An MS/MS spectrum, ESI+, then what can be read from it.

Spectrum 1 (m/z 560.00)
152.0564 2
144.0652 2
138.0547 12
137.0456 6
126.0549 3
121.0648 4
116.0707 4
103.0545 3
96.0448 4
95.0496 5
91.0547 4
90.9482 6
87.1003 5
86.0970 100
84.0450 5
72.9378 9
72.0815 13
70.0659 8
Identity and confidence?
Likely inorganic or metal-containing ion. A better scan would help confirm this. (p = 0.78). It comes off at 2.7 min.

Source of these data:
Instrument: Q Exactive
Sample: material: sewage sludge
Dataset: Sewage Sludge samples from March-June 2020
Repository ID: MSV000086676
